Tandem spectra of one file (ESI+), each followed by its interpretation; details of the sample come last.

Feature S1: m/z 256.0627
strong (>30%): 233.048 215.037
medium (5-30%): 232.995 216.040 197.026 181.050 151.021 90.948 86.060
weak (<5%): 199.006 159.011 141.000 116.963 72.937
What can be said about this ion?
Reads as iron adduct ion (FeC10H18NO3+). Estimated probability 0.79. Retention 2.8 min.

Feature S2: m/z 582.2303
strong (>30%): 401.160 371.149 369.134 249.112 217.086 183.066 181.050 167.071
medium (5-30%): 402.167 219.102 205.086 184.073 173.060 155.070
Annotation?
Neutral losses: C6H12O6 to 402.167. Small ions: 155.070 C8H11O3+. Candidate ion formulas, none certain: C29H37NNaO10+ (97% of fragment height). Retention 2.8 min.

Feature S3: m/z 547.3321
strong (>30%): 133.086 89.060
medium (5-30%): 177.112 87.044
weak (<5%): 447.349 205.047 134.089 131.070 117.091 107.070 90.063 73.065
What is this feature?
Likely dodecaethylene glycol, OCCOCCOCCOCCOCCOCCOCCOCCOCCOCCOCCOCCO or a close isomer (C24H50O13, [M+H]+). Likely class: Organooxygen compounds. Estimated probability 0.82. Retention 2.9 min.
Ranked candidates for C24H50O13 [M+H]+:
42% dodecaethylene glycol, OCCOCCOCCOCCOCCOCCOCCOCCOCCOCCOCCOCCO
58% other

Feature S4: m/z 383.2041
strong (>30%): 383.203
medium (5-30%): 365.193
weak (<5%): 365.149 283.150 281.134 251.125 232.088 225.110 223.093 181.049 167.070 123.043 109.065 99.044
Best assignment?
Neutral losses: H2O to 365.193. Ion C18H32NaO7+, likely [M+Na]+ of C18H32O7; structure open. Estimated probability 0.74. Retention 3.0 min.

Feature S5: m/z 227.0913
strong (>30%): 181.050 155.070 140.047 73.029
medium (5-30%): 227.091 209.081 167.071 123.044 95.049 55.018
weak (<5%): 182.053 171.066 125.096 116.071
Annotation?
Neutral losses: H2O to 209.081, C2H6O to 181.050. Likely COc1cc(C(=O)CCO)cc(OC)c1O (C11H14O5, [M+H]+). Likely class: Organooxygen compounds. Estimated probability 0.73. Retention 2.9 min.
Ranked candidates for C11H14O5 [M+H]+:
73% COc1cc(C(=O)CCO)cc(OC)c1O
27% other

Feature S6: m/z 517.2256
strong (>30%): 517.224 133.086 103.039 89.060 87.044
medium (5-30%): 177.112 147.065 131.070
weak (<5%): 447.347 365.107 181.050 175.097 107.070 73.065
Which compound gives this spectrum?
Ion C22H38NaO12+, likely [M+Na]+ of C22H38O12; structure open. Estimated probability 0.75. Retention 2.9 min.

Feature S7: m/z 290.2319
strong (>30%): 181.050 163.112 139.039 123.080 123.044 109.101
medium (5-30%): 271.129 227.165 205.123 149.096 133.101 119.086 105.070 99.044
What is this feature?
Ion C15H32NO4+, likely [M+NH4]+ of C15H28O4; structure open. Estimated probability 0.75. Retention 3.0 min.

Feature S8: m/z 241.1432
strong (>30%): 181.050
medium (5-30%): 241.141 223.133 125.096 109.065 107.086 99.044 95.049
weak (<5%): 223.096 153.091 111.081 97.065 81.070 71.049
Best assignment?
Ion C13H21O4+, likely [M+H]+ of C13H20O4; structure open. Some main peaks are unassigned, so the spectrum may be mixed. Retention 2.8 min.

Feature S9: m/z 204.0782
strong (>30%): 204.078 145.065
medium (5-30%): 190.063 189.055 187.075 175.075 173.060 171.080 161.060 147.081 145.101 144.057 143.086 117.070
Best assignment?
Neutral losses: C2H4O2 to 144.057. Small ions: 143.086 C11H11+. Candidate ion formulas, none certain: C8H15NO3P+ (84% of fragment height). Retention 2.8 min.

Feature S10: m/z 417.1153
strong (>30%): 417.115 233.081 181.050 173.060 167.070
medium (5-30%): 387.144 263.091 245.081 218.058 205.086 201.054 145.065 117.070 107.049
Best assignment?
Ion C19H22NaO9+, likely [M+Na]+ of C19H22O9; structure open. Estimated probability 0.80. Retention 3.0 min.
Ranked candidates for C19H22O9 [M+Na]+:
34% COc1cc(C(O)C(CO)Oc2c(OC)cc(C(=O)O)cc2OC)ccc1O
66% other

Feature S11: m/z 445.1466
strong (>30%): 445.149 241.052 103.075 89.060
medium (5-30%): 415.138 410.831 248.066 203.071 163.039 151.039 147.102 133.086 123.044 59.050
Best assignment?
Neutral losses: CH2O to 415.138. Ion C21H26NaO9+, likely [M+Na]+ of C21H26O9; structure open. Estimated probability 0.72. Retention 2.9 min.

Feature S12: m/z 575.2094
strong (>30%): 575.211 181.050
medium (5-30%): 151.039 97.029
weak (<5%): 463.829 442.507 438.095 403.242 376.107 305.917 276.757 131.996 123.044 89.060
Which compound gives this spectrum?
Tentative composition C27H36NaO12+. Estimated probability 0.73. Retention 2.8 min.

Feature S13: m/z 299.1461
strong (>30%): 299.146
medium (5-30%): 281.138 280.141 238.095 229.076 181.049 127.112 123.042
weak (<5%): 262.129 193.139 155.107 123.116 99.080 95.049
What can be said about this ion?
Tentative composition C13H24NaO6+. This spectrum alone may not be enough to confirm it. Estimated probability 0.66. Retention 2.9 min.

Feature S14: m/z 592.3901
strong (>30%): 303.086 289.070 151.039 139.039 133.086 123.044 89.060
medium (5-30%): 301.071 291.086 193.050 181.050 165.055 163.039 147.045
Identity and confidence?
Ion C26H58NO13+, likely [M+NH4]+ of C26H54O13; structure open. Estimated probability 0.82. Retention 2.9 min.
Ranked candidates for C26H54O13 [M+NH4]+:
30% CCOCCOCCOCCOCCOCCOCCOCCOCCOCCOCCOCCOCCO
14% OCCOCCOCCOCCOCCOCCCCOCCOCCOCCOCCOCCOCCO
56% other

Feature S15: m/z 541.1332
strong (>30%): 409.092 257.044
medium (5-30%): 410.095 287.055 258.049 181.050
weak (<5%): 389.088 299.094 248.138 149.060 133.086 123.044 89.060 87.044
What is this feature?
Neutral losses: C5H8O4 to 409.092. Ion C27H25O12+, likely [M+H]+ of C27H24O12; structure open. Estimated probability 0.84. Retention 3.0 min.

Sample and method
Mass spectrometer: Q Exactive
Method: C18 RP-UHPLC Q Exactive positive
Run type: blank
Dataset: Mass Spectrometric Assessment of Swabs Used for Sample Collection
Keywords: Swab, metabolomics, GNPS, feces
